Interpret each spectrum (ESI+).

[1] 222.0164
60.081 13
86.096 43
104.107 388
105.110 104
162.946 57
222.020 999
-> No annotation. Elutes at 64 s.

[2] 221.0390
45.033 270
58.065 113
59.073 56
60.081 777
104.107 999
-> Unassigned. Elutes at 63 s.

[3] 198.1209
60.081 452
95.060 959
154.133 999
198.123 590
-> By mass alone: 60.081 C3H10N+. Elutes at 61 s.

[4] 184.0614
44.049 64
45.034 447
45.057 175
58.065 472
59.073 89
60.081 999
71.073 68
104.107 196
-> By mass alone: 58.065 C3H8N+, 45.034 C2H5O+, 44.049 C2H6N+. Elutes at 72 s.

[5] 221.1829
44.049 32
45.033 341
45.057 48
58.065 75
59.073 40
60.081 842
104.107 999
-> Unknown. Elutes at 63 s.

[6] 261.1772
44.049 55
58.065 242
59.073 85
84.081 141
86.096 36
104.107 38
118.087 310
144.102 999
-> By mass alone: 58.065 C3H8N+, 44.049 C2H6N+. Elutes at 73 s.

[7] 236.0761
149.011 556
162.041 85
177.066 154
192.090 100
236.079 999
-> No annotation. Elutes at 60 s.

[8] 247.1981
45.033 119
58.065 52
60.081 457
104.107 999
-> By mass alone: 45.033 C2H5O+. Elutes at 68 s.

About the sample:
Source: Penicillium atrosanguineum
Acquired on: 6545 Q-TOF LC/MS
Study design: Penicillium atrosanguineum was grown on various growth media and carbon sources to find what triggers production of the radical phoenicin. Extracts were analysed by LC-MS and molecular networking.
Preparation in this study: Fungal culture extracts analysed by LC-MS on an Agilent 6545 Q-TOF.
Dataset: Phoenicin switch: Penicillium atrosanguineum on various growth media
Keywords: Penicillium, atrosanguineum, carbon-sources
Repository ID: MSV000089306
